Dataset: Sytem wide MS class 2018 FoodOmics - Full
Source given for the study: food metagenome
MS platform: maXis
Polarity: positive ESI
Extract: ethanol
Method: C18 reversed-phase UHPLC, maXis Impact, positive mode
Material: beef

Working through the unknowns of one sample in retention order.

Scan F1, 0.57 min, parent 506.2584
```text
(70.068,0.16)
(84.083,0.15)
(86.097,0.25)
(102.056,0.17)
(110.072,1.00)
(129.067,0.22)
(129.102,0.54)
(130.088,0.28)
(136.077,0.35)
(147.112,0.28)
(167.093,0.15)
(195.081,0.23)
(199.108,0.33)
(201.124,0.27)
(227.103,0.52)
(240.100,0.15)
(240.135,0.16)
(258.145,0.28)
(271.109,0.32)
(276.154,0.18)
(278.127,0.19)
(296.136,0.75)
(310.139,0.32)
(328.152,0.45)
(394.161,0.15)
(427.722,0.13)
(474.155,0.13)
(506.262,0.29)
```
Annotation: Tentative composition C25H41NNaO6S+. The call may need more than this one scan.

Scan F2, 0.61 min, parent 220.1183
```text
(67.057,0.08)
(70.030,0.08)
(70.066,0.12) C4H8N+
(72.046,0.06)
(84.083,0.06)
(85.069,0.08)
(90.056,0.38) C3H8NO2+
(95.049,0.14) C6H7O+
(96.082,0.09) C6H10N+
(98.024,0.33) C4H4NO2+
(103.056,0.20) C8H7+
(110.073,0.32)
(113.061,0.12) C6H9O2+
(116.037,0.09)
(120.081,1.00) C8H10N+
(124.075,0.69) C7H10NO+ (C2H8O4 lost)
(125.079,0.08)
(130.065,0.22) C9H8N+ (H10O5 lost)
(132.044,0.13) C8H6NO+ (CH12O4 lost)
(132.080,0.19)
(142.087,0.25) C7H12NO2+ (C2H6O3 lost)
(156.077,0.07)
(157.078,0.07)
(158.061,0.11)
(159.092,0.10)
(175.087,0.07)
(184.098,0.20) C9H14NO3+ (2 H2O lost)
(202.110,0.10)
```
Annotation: Likely pantothenic acid, CC(C)(CO)C(O)C(=O)NCCC(=O)O (C9H17NO5, [M+H]+).
Chance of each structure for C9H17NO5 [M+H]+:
- pantothenic acid, CC(C)(CO)C(O)C(=O)NCCC(=O)O, p=86%
- none of these, p=14%

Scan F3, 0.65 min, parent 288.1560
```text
(84.045,0.13) C4H6NO+
(84.082,0.42) C5H10N+
(86.098,0.14)
(88.041,0.05)
(102.053,0.05)
(110.071,0.22) C5H8N3+
(129.103,1.00)
(130.051,0.05) C5H8NO3+
(130.105,0.09)
(136.040,0.17) C7H6NO2+
(139.050,0.08) C6H7N2O2+
(139.087,0.23) C7H11N2O+
(141.102,0.05) C7H13N2O+
(153.066,0.05) C7H9N2O2+
(156.078,0.11) C6H10N3O2+
(167.080,0.07)
(173.094,0.06) C7H13N2O3+
(175.120,0.08)
(181.099,0.06)
(187.108,0.06) C8H15N2O3+
(195.114,0.11) C10H15N2O2+ (C2H7NO3 lost)
(197.163,0.06)
(208.108,0.07)
(224.177,0.08)
(240.139,0.06)
(250.119,0.23)
(268.129,0.06)
(278.113,0.12)
```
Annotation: Tentative composition C12H22N3O5+.

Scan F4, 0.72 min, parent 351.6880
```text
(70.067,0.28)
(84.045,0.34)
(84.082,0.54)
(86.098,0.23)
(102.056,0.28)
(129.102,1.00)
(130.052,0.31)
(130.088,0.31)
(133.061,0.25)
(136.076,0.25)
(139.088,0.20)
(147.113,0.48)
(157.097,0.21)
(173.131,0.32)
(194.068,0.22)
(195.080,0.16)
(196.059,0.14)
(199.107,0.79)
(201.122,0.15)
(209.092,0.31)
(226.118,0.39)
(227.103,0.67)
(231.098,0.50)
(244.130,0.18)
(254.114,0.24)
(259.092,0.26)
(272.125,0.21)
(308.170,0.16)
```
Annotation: Fragments with one fitting formula: 147.113 C6H15N2O2+, 139.088 C7H11N2O+, 136.076 C8H10NO+, 102.056 C4H8NO2+, 84.045 C4H6NO+. Formula: undetermined. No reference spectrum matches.

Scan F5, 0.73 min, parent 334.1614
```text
(60.047,0.08)
(84.046,0.07)
(85.042,0.06)
(86.098,0.30)
(87.056,0.07) C3H7N2O+
(88.041,0.10) C3H6NO2+
(110.073,0.15) C5H8N3+
(112.039,0.11) C5H6NO2+
(115.051,0.39) C4H7N2O2+
(120.083,0.07)
(129.102,0.19)
(130.051,0.15) C5H8NO3+
(131.081,0.12) C5H11N2O2+
(132.101,0.38)
(136.078,0.11)
(141.102,0.19)
(157.061,1.00) C6H9N2O3+
(158.062,0.05)
(166.086,0.07) C9H12NO2+
(175.072,0.40) C6H11N2O4+
(175.116,0.06)
(187.108,0.18) C8H15N2O3+
(201.091,0.18) C11H11N3O+•
(201.125,0.34) C9H17N2O3+
(203.065,0.12)
(212.095,0.13)
(229.117,0.08)
(247.131,0.12) C10H19N2O5+ (C3H5NO2 lost)
```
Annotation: Ion C13H24N3O7+, likely [M+H]+ of C13H23N3O7; structure open.
Chance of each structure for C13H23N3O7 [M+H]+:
- Ser-Asp-Leu, CC(C)CC(NC(=O)C(CC(=O)O)NC(=O)C(N)CO)C(=O)O, p=8%
- Ser-Asp-Ile, CCC(C)C(NC(=O)C(CC(=O)O)NC(=O)C(N)CO)C(=O)O, p=4%
- none of these, p=88%

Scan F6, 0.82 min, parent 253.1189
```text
(70.067,0.10)
(84.043,0.04)
(84.081,0.06) C5H10N+
(103.054,0.22) C8H7+
(107.049,0.05) C7H7O+
(110.071,0.09)
(120.081,1.00) C8H10N+
(121.084,0.09)
(129.102,0.08)
(149.062,0.04)
(153.077,0.24)
(158.089,0.03)
(166.087,0.11) C9H12NO2+ (C3H5NO2 lost)
(175.122,0.06)
```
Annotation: [M+H]+ of C12H16N2O4; probably H-Phe-Ser-OH, NC(Cc1ccccc1)C(=O)NC(CO)C(=O)O or a near isomer.
Chance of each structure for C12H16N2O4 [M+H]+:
- H-Phe-Ser-OH, NC(Cc1ccccc1)C(=O)NC(CO)C(=O)O, p=70%
- none of these, p=30%

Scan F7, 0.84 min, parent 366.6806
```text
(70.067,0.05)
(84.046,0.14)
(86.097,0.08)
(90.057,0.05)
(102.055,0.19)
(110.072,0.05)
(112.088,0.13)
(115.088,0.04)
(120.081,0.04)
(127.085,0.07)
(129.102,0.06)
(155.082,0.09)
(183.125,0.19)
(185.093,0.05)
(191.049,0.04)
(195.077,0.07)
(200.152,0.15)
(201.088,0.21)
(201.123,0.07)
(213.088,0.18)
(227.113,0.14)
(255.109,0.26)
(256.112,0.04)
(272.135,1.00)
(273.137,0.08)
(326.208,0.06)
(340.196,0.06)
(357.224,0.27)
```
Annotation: Fragments with one fitting formula: 102.055 C4H8NO2+, 86.097 C5H12N+, 84.046 C4H6NO+. Formula: undetermined. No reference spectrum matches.

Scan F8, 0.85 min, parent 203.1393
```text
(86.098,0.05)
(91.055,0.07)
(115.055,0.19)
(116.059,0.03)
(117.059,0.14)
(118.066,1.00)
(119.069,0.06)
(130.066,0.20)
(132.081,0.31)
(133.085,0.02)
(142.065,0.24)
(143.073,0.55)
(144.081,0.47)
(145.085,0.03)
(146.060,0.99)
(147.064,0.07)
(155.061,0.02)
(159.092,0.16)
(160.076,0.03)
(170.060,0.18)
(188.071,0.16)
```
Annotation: Tentatively Ala-Leu, CC(C)CC(NC(=O)C(C)N)C(=O)O or a related isomer (C9H18N2O3, [M+H]+). Some main peaks are unassigned, so the spectrum may be mixed.
